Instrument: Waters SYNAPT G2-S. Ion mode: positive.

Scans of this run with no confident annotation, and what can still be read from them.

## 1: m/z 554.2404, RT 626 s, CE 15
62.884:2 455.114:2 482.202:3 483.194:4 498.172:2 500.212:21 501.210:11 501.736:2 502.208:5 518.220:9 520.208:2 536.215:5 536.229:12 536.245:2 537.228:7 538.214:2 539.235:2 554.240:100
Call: Mass differences fit H2O to 536.229, 2 H2O to 518.220, 3 H2O to 500.212. Candidate ion formulas, none certain: C23H41NO12P+ (score 0.16, explains 80%).

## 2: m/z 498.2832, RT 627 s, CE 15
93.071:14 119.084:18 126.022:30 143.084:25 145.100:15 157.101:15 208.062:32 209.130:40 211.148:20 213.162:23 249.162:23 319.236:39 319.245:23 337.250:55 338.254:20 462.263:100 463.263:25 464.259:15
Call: Ion formula probably C26H44NO6S+. (p = 0.59).
Annotated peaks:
- 462.263 C26H40NO4S+
- 337.250 C24H33O+
- 249.162 C19H21+
- 213.162 C16H21+
- 211.148 C16H19+
- 209.130 C16H17+
- 208.062 C7H14NO4S+
- 157.101 C12H13+
- 145.100 C11H13+
- 143.084 C11H11+
- 126.022 C2H8NO3S+
- 119.084 C9H11+
- 93.071 C7H9+

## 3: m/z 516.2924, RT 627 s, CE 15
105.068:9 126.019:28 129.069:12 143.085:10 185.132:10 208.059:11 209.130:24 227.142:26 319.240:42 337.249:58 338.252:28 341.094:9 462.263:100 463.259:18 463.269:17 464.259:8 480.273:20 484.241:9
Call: [M+H]+ of C26H45NO7S; a weak lead is Taurocholic acid, CC(CCC(=O)NCCS(=O)(=O)O)C1CCC2C3C(O)CC4CC(O)CCC4(C)C3CC(O)C12C or something close to it. (p = 0.58).
Structure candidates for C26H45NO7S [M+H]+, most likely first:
- Taurocholic acid, CC(CCC(=O)NCCS(=O)(=O)O)C1CCC2C3C(O)CC4CC(O)CCC4(C)C3CC(O)C12C (0.07)
- CC(CCC(=O)NCCS(=O)(=O)O)C1CCC2C3(O)CCC4CC(O)CCC4(C)C3CC(O)C12C (0.03)
- taurohyocholic acid, CC(CCC(=O)NCCS(=O)(=O)O)C1CCC2C3C(O)C(O)C4CC(O)CCC4(C)C3CCC12C (0.03)
- none of these (0.87)
Annotated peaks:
- 480.273 C26H42NO5S+
- 462.263 C26H40NO4S+
- 337.249 C24H33O+
- 319.240 C24H31+
- 227.142 C16H19O+
- 209.130 C16H17+
- 208.059 C10H10NO4+
- 185.132 C14H17+
- 143.085 C11H11+
- 129.069 C10H9+
- 126.019 C5H4NO3+
- 105.068 C8H9+

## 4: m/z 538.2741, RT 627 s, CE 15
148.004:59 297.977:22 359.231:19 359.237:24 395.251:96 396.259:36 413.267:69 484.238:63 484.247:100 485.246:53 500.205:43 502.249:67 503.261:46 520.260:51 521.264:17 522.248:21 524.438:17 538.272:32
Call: [M+Na]+ of C26H45NO7S; a weak lead is Taurocholic acid, CC(CCC(=O)NCCS(=O)(=O)O)C1CCC2C3C(O)CC4CC(O)CCC4(C)C3CC(O)C12C or something close to it. A better scan would help confirm this. (p = 0.55).
Annotated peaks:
- 522.248 C25H41NNaO7S+
- 396.259 C22H38NO3S+

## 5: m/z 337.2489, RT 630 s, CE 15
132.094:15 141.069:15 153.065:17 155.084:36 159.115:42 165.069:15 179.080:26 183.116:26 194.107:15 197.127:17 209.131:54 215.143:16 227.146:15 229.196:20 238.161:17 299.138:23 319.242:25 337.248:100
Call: Candidate ion formulas, none certain: C24H33O+ (score 0.32, explains 67%); C19H33N2O3+ (score 0.21, explains 68%).

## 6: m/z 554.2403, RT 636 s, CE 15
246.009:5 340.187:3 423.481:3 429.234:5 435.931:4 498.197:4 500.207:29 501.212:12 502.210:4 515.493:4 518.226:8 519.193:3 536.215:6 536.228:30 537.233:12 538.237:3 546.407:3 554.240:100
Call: Mass differences fit H2O to 536.228, 3 H2O to 500.207.

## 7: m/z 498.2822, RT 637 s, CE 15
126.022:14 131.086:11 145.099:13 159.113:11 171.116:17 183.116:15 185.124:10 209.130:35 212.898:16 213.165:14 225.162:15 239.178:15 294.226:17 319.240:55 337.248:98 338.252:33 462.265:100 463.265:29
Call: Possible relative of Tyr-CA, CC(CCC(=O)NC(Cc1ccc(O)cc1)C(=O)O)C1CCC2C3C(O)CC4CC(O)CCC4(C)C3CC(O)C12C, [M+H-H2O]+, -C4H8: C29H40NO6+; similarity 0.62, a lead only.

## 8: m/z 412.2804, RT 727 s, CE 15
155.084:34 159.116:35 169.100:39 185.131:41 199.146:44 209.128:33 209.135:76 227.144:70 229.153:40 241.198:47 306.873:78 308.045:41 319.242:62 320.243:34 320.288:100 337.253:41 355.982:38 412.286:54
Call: Ion formula C26H38NO3+; adduct and structure open. Possibly formed in the source. Some main peaks are unassigned, so the spectrum may be mixed.

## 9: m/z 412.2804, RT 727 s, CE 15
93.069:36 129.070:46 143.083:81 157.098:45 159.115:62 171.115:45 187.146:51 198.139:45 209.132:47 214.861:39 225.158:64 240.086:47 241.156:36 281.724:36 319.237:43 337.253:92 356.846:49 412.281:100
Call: Ion formula C26H38NO3+; adduct and structure open. Possibly formed in the source.

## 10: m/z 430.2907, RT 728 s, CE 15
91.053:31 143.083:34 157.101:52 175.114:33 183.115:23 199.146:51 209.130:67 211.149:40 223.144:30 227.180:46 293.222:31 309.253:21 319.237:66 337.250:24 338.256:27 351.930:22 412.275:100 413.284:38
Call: Ion formula probably C26H40NO4+.

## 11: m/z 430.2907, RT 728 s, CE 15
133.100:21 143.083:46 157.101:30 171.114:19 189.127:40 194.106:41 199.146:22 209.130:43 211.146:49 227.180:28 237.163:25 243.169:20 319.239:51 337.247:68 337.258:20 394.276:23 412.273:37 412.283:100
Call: Ion formula probably C26H40NO4+. (p = 0.54).
Annotated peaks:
- 412.283 C26H38NO3+
- 394.276 C26H36NO2+
- 337.247 C24H33O+
- 319.239 C24H31+
- 237.163 C18H21+
- 227.180 C17H23+
- 211.146 C16H19+
- 209.130 C16H17+
- 199.146 C15H19+
- 189.127 C13H17O+
- 171.114 C13H15+
- 157.101 C12H13+
- 133.100 C10H13+

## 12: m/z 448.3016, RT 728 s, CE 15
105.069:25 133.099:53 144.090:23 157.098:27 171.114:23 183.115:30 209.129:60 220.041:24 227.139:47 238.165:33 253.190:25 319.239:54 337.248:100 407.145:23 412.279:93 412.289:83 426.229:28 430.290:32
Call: Ion formula probably C26H42NO5+. (p = 0.83).
Annotated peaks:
- 430.290 C26H40NO4+
- 412.279 C26H38NO3+
- 337.248 C24H33O+
- 319.239 C24H31+
- 238.165 C10H24NO5+
- 209.129 C16H17+
- 183.115 C14H15+
- 171.114 C13H15+
- 133.099 C10H13+
- 105.069 C8H9+

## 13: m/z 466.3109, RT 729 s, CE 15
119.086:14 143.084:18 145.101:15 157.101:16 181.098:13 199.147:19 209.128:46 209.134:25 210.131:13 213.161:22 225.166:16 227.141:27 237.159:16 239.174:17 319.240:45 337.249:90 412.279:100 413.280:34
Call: [M+H]+ of C26H43NO6, probably glycocholic acid, CC(CCC(=O)NCC(=O)O)C1CCC2C3C(O)CC4CC(O)CCC4(C)C3CC(O)C12C. (p = 0.85).
Structure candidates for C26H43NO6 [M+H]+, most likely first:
- glycocholic acid, CC(CCC(=O)NCC(=O)O)C1CCC2C3C(O)CC4CC(O)CCC4(C)C3CC(O)C12C (0.85)
- none of these (0.15)
Annotated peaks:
- 337.249 C24H33O+
- 319.240 C24H31+
- 227.141 C16H19O+
- 213.161 C16H21+
- 209.134 C16H17+
- 199.147 C15H19+
- 157.101 C12H13+
- 145.101 C11H13+
- 143.084 C11H11+
- 119.086 C9H11+

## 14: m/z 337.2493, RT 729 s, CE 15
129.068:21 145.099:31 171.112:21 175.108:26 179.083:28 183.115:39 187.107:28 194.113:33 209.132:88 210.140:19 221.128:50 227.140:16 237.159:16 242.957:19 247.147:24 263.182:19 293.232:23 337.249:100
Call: Ion formula C24H33O+; adduct and structure open. Possibly formed in the source.

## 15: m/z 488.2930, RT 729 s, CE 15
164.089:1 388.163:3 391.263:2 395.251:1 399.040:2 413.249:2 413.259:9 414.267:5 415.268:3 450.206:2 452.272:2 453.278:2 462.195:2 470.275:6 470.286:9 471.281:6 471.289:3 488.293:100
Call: Ion formula C26H43NNaO6+; adduct and structure open. This ion alone may not settle the call.

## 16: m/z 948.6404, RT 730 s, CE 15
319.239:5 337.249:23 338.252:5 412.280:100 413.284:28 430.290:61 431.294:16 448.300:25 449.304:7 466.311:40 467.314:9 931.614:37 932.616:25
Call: [2M+NH4]+ of C26H43NO6, probably glycocholic acid, CC(CCC(=O)NCC(=O)O)C1CCC2C3C(O)CC4CC(O)CCC4(C)C3CC(O)C12C. Likely class: Steroids and steroid derivatives. This ion alone may not settle the call. (p = 0.76).
Annotated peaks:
- 932.616 C51H86N3O12+
- 931.614 C52H87N2O12+

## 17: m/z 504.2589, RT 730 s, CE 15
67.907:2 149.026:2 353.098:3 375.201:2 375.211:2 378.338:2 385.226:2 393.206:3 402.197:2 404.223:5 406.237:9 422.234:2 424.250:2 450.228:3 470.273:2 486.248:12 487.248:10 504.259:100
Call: Mass differences fit H2O to 486.248, H2S to 470.273, 3 H2O to 450.228. Candidate ion formulas, none certain: C20H43NO11P+ (score 0.21, explains 76%).

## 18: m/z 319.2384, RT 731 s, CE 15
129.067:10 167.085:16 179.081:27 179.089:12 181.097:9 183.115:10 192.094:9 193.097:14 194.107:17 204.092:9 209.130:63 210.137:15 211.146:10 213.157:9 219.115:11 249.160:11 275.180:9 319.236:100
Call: Candidate ion formulas, none certain: C19H31N2O2+ (score 0.27, explains 68%).

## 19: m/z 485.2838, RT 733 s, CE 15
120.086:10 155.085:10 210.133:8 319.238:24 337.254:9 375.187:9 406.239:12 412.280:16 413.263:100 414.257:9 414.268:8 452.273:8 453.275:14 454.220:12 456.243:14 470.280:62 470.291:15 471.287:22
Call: Reads as multiply charged ion. This ion alone may not settle the call. (p = 0.90)

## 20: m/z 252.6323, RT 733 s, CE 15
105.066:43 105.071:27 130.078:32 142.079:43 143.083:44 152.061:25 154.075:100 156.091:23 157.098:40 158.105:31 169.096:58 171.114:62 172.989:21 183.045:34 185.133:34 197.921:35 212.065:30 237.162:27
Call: Reads as multiply charged ion. This ion alone may not settle the call. (p = 0.90)

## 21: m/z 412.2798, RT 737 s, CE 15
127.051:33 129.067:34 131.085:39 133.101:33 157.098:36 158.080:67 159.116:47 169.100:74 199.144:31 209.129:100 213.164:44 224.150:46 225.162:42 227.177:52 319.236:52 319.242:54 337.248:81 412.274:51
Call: Mass differences fit C2H5NO2 to 337.248. Candidate ion formulas, none certain: C21H38N3O5+ (score 0.29, explains 88%).

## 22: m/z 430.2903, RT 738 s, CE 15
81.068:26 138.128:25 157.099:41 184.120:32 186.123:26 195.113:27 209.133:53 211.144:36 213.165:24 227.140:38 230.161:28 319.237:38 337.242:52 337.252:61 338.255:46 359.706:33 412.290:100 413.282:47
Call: Low-mass fragments fit 138.128 C9H16N+.

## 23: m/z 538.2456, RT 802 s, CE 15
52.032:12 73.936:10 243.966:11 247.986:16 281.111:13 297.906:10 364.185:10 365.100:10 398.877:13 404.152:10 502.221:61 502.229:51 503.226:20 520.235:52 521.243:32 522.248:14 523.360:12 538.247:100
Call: Mass differences fit H2O to 520.235, 2 H2O to 502.221. Candidate ion formulas, none certain: C27H40NO8S+ (score 0.53, explains 73%). Top candidate: [M+H]+ of C27H39NO8S. Assuming C27H40NO8S+: main product ions: 520.235 C27H38NO7S+, 502.229 C27H36NO6S+, 502.221 C27H36NO6S+, 404.152 C21H26NO5S+, 365.100 C18H21O6S+, 247.986 C7H6NO7S+.

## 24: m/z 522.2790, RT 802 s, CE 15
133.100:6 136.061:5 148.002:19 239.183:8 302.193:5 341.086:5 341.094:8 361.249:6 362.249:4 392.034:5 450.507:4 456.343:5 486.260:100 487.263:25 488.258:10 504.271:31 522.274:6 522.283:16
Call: Ion formula probably C26H45NNaO6S+. This ion alone may not settle the call. (p = 0.76).
Annotated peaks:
- 522.283 C26H45NNaO6S+ precursor
- 504.271 C26H43NNaO5S+
- 239.183 C15H27S+
- 136.061 C4H10NO4+
- 133.100 C10H13+

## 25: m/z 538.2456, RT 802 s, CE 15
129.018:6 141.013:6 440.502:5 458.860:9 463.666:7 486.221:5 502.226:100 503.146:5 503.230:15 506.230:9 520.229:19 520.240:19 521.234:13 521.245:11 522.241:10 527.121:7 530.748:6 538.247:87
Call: Mass differences fit 2 H2O to 502.226. Candidate ion formulas, none certain: C30H36NO8+ (score 0.08, explains 58%).
